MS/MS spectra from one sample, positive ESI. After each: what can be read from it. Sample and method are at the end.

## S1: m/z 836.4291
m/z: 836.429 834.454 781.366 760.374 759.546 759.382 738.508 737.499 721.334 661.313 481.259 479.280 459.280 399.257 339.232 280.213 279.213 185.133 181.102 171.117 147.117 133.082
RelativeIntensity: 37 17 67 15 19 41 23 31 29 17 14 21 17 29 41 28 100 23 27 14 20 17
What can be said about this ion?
Tentative composition C39H66NO18+. Another ion of the same compound would help confirm this. RT = 360 s

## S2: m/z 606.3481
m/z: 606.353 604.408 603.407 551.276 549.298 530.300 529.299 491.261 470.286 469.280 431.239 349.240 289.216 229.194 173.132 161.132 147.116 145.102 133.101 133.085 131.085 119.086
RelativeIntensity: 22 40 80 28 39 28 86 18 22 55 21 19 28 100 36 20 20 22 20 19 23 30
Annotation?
Tentative composition C29H52NO12+. Another ion of the same compound would help confirm this. RT = 359 s.
Annotated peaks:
- m/z 119.086 C9H11+
- m/z 131.085 C10H11+
- m/z 133.085 C6H13O3+
- m/z 133.101 C10H13+
- m/z 147.116 C11H15+
- m/z 161.132 C12H17+
- m/z 173.132 C13H17+
- m/z 229.194 C17H25+
- m/z 289.216 C19H29O2+
- m/z 469.280 C25H41O8+
- m/z 470.286 C25H42O8+•
- m/z 491.261 C27H39O8+
- m/z 529.299 C27H45O10+
- m/z 606.353 C29H52NO12+ precursor

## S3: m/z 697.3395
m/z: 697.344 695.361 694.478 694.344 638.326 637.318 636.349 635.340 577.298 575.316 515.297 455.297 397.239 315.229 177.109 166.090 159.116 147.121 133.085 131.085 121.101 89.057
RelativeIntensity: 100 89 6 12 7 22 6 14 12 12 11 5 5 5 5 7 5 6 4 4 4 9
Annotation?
Fragments with one fitting formula: 159.116 C12H15+, 131.085 C10H11+, 121.101 C9H13+. No confident formula. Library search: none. RT = 359 s

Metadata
Organism: Homo sapiens
Acquired on: maXis
Study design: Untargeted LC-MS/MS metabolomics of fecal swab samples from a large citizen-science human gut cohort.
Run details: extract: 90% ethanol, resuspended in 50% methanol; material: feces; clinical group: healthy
Title: AmericanGut3K dataset
Tags: Fecal
